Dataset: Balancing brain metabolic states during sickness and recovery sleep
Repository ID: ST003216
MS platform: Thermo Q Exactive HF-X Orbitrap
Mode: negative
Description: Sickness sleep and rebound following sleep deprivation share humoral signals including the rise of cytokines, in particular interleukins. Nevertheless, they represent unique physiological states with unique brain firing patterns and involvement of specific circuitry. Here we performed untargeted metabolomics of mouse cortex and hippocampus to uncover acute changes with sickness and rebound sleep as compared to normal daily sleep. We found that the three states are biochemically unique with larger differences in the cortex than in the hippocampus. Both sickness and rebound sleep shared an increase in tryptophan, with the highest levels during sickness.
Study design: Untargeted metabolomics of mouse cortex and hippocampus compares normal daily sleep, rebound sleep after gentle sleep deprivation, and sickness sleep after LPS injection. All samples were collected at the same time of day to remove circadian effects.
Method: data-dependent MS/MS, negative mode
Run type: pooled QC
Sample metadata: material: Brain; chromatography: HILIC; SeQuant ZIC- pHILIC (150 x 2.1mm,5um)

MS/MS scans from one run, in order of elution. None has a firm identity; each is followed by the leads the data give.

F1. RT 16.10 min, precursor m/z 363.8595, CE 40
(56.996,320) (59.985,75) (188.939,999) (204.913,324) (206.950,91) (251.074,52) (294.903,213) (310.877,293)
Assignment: Reads as inorganic or metal-containing ion.

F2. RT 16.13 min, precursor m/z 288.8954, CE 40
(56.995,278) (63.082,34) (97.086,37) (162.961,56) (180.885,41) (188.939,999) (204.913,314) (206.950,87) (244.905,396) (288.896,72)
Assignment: Reads as inorganic or metal-containing ion.

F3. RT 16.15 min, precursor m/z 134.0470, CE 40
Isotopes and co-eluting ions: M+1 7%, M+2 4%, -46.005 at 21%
(92.025,50) [C4H2N3- (loss of CH2N2)] (107.036,179) [C4H3N4- (loss of HCN)] (134.047,999) [C5H4N5- precursor]
Assignment: Composition C5H4N5-; not identified further.

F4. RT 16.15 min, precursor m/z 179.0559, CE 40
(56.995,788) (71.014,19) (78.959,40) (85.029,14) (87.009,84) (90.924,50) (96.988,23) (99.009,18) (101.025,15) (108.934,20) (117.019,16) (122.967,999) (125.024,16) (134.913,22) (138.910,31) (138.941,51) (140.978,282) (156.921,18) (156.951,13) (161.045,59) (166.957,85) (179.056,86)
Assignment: Best ion formula, uncertain: C6H11O6-. Much of the strong signal is not assigned to this ion. The spectrum may be mixed.

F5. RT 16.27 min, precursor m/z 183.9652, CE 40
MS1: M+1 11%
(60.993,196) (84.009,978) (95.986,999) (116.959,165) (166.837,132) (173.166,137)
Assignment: Not annotated.

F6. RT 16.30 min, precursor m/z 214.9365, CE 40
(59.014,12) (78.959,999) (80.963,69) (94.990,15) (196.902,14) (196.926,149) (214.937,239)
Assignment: Reads as inorganic or metal-containing ion. The spectrum may be mixed.

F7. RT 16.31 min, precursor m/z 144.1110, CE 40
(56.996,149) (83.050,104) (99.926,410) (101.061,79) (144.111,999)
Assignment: Composition C8H15O2-; not identified further. What was isolated is the M+1 isotope of that ion.

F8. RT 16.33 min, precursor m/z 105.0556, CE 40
(59.014,999) [C2H3O2- (loss of C2H6O)] (59.996,164) (61.010,121) (61.029,318) [C2H5O2- (loss of C2H4O)]
Assignment: [M-H]- of C4H10O3; a weak lead is Diethylene glycol, OCCOCCO or something close to it. Class: Organooxygen compounds.
Structure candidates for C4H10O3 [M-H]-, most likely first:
- Diethylene glycol, OCCOCCO, p=0.45
- other, p=0.55
